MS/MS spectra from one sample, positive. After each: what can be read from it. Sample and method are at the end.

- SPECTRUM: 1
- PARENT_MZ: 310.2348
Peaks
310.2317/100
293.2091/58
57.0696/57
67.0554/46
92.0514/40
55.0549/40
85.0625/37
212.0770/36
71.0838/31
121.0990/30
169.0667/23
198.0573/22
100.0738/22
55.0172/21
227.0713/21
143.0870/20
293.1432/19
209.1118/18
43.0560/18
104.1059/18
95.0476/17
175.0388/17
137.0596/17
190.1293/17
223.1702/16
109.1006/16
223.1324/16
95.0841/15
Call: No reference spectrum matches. No confident formula. Losses from the precursor: NH3 to 293.2091. Fragments with one fitting formula: 109.1006 C8H13+, 104.1059 C5H14NO+, 57.0696 C4H9+, 55.0549 C4H7+, 55.0172 C3H3O+. Commonly read as 104.1059 (choline), though other structures fit.

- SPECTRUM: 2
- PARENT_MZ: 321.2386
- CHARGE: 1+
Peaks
155.0695/100
95.0484/63 (C6H7O+)
149.1304/47
135.1180/46
107.0852/45 (C8H11+)
235.0311/42
55.0535/39 (C4H7+)
57.0695/38 (C4H9+)
121.0986/35
109.1023/33
71.0497/33 (C4H7O+)
43.0549/29 (C3H7+)
87.0079/28 (C3H3O3+)
99.0805/26 (C6H11O+)
165.0892/26 (C8H14NaO2+)
159.1178/26 (C12H15+)
153.1265/25 (C10H17O+)
191.1411/25 (C11H20NaO+)
67.0542/25 (C5H7+)
189.1272/25
133.1008/24 (C10H13+)
201.1221/23
69.0706/21 (C5H9+)
84.0871/21
261.2213/21 (C18H29O+ (loss of H5NaO2))
303.8963/21
93.0691/20 (C7H9+)
87.0441/19 (C4H7O2+)
Call: Ion formula probably C18H34NaO3+. Another ion of the same compound would help confirm this. (p = 0.69).

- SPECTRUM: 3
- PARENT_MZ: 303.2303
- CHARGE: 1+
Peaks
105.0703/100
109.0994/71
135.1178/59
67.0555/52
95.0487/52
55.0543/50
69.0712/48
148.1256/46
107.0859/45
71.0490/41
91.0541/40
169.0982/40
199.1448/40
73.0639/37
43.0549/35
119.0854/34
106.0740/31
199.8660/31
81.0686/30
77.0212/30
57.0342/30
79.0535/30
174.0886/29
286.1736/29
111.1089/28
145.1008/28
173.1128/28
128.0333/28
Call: Ion formula probably C20H31O2+.

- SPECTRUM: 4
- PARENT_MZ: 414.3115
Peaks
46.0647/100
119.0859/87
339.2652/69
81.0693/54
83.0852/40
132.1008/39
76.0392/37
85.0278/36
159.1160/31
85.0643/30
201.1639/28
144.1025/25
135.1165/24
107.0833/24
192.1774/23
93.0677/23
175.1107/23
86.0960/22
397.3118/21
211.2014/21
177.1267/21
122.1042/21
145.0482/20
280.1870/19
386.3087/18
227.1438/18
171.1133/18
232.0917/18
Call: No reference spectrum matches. Tentative formulas, best first: C25H40N3O2+, score 0.23. Fragments with one fitting formula: 144.1025 C7H14NO2+, 135.1165 C10H15+, 119.0859 C9H11+, 86.0960 C5H12N+, 85.0278 C4H5O2+, 83.0852 C6H11+, 81.0693 C6H9+, 76.0392 C2H6NO2+, 46.0647 C2H8N+. Commonly read as 86.0960 (leucine or isoleucine immonium), though other structures fit.

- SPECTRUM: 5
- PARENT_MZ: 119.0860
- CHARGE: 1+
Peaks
91.0540/100 (C7H7+ (loss of C2H4))
62.9828/30
44.0503/22
65.0390/14 (C5H5+ (loss of C4H6))
59.0715/13
41.0392/9 (C3H5+ (loss of C6H6))
45.0541/9
119.0856/8 (C9H11+ (precursor))
103.0561/7
77.0387/7 (C6H5+ (loss of C3H6))
104.0616/6
45.0336/6
46.0668/6
74.9356/5
102.9240/4
73.0834/4
91.0936/4
68.9355/4
115.0544/3
56.9434/3
60.0783/3
60.9311/2
101.1138/2
Call: Ion formula probably C9H11+. (p = 0.85).

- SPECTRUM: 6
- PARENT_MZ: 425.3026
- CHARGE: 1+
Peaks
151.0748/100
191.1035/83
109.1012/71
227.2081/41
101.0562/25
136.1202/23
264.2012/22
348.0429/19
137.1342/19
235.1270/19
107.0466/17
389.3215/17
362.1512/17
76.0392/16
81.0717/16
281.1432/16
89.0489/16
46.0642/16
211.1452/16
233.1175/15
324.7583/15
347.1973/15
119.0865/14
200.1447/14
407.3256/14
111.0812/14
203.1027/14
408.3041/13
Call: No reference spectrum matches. No confident formula. Fragments with one fitting formula: 119.0865 C9H11+, 111.0812 C7H11O+, 109.1012 C8H13+, 76.0392 C2H6NO2+, 46.0642 C2H8N+.

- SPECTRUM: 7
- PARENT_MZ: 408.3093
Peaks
355.2618/100 (C24H35O2+ (loss of 2 H2O + NH3))
373.2720/48 (C24H37O3+ (loss of H2O + NH3))
337.2518/42 (C24H33O+ (loss of H9NO3))
175.1445/14
149.1299/13
112.0730/10
93.0680/10
271.0764/10
109.1013/10 (C8H13+)
156.0276/10
192.0259/9
408.3136/9 (C24H42NO4+ (precursor))
197.1303/9
131.0865/9 (C10H11+)
153.1231/9
201.1591/8
219.1730/8 (C15H23O+)
119.0846/8 (C9H11+)
279.1731/8
356.2620/7
158.0916/7
265.1563/7
261.1446/7
264.1922/7
362.1506/6
221.1484/6
288.0989/6
373.2327/6
Call: Likely formula C24H38O4 ([M+NH4]+, ion C24H42NO4+). (p = 0.90).
Structure candidates for C24H38O4 [M+NH4]+, most likely first: 3a,7k-chenodeoxy-cholic-acid, CC(CCC(=O)O)C1CCC2C3C(=O)CC4CC(O)CCC4(C)C3CCC12C (30%); 7alpha-hydroxy-3-oxo-5beta-cholan-24-oate, CC(CCC(=O)O)C1CCC2C3C(O)CC4CC(=O)CCC4(C)C3CCC12C (13%); CC(CCC(=O)O)C1CCC2C3CC(=O)C4CC(O)CCC4(C)C3CCC12C (4%); 12alpha-hydroxy-3-oxo-5beta-cholan-24-oate, CC(CCC(=O)O)C1CCC2C3CCC4CC(=O)CCC4(C)C3CC(O)C12C (3%); something else (50%)

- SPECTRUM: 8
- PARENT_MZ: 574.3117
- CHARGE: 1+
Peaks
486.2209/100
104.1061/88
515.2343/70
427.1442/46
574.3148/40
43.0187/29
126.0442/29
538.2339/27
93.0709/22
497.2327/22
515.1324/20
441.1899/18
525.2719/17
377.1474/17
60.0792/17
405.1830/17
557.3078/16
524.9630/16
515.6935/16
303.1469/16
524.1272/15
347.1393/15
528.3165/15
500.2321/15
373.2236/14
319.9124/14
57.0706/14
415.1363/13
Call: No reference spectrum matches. No confident formula. Losses from the precursor: C3H9N to 515.2343. Fragments with one fitting formula: 104.1061 C5H14NO+, 93.0709 C7H9+, 57.0706 C4H9+, 43.0187 C2H3O+. Commonly read as 104.1061 (choline), though other structures fit.

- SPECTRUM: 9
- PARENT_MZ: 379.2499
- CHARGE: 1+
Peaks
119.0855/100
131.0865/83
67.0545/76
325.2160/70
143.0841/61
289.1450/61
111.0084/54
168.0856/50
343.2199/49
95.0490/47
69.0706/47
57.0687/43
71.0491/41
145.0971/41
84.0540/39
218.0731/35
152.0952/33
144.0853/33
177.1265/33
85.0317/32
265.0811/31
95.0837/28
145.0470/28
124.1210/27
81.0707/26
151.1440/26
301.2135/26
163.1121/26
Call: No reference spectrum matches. No confident formula. Losses from the precursor: 3 H2O to 325.2160. Fragments with one fitting formula: 163.1121 C11H15O+, 131.0865 C10H11+, 119.0855 C9H11+, 111.0084 C5H3O3+, 81.0707 C6H9+, 69.0706 C5H9+, 67.0545 C5H7+, 57.0687 C4H9+.

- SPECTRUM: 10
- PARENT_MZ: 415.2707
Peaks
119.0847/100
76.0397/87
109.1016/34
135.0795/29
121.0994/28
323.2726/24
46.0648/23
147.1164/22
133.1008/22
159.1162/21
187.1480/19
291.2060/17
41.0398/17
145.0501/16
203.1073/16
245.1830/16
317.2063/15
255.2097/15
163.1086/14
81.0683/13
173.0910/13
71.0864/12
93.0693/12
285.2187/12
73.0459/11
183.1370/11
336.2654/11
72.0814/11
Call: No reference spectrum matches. No confident formula. Fragments with one fitting formula: 159.1162 C12H15+, 147.1164 C11H15+, 133.1008 C10H13+, 109.1016 C8H13+, 93.0693 C7H9+, 76.0397 C2H6NO2+, 72.0814 C4H10N+, 71.0864 C5H11+, 46.0648 C2H8N+.

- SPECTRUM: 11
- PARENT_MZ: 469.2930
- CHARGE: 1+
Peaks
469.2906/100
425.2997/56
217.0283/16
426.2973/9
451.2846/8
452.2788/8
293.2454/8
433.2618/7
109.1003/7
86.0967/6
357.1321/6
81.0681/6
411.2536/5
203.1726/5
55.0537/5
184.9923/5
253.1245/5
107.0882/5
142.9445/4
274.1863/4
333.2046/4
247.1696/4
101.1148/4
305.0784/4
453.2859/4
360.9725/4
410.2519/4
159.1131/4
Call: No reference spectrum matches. No confident formula. Fragments with one fitting formula: 86.0967 C5H12N+, 55.0537 C4H7+.

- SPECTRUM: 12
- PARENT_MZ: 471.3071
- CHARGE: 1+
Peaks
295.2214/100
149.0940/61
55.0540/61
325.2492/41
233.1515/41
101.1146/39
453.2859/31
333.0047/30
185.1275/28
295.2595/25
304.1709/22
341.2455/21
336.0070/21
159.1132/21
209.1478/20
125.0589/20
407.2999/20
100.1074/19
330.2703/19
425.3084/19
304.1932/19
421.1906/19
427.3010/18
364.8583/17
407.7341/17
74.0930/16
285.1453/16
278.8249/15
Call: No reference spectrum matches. No confident formula. Losses from the precursor: C6H10O4 to 325.2492. Fragments with one fitting formula: 55.0540 C4H7+.

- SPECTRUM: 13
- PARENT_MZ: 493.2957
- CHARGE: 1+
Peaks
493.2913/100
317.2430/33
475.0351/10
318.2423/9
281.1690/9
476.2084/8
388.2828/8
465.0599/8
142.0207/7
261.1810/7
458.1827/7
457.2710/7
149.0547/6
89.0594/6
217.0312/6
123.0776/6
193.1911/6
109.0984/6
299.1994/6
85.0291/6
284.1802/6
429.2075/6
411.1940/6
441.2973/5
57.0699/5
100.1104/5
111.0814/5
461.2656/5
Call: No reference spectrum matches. No confident formula. Fragments with one fitting formula: 111.0814 C7H11O+, 89.0594 C4H9O2+, 85.0291 C4H5O2+, 57.0699 C4H9+. Commonly read as 89.0594 (polyethylene glycol unit), though other structures fit.

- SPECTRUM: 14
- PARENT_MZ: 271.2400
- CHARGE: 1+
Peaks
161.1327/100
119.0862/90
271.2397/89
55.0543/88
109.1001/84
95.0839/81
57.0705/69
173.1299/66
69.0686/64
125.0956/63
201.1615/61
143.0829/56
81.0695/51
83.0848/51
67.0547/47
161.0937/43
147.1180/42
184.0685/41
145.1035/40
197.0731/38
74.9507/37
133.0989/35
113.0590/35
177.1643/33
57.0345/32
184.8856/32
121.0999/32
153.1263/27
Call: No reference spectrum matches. Tentative formulas, best first: C15H31N2O2+, score 0.08. Fragments with one fitting formula: 83.0848 C6H11+, 81.0695 C6H9+, 69.0686 C5H9+, 67.0547 C5H7+, 57.0705 C4H9+, 57.0345 C3H5O+, 55.0543 C4H7+.

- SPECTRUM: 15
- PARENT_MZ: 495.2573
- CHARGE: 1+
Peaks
319.2221/100 (C18H32NaO3+)
46.0656/10
217.0312/10 (C6H10NaO7+)
425.2687/9
175.1078/9 (C10H16NaO+)
162.0452/8
454.2895/8
165.0853/7
199.0174/7
295.0190/7
292.0502/7
301.2173/7 (C20H29O2+)
320.2249/7
337.2722/7
95.0506/7
104.1056/6
198.9988/6
425.2928/6
137.0565/5 (C6H10NaO2+)
181.0097/5 (C6H6NaO5+)
463.3456/5
60.0810/5
140.9785/5 (C3H2NaO5+)
320.2550/5
178.0582/5
121.0985/4
164.0776/4
361.2315/4
Call: Ion formula probably C24H40NaO9+. (p = 0.57).

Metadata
Species: Homo sapiens
Acquired on: 6545 Q-TOF LC/MS
Project: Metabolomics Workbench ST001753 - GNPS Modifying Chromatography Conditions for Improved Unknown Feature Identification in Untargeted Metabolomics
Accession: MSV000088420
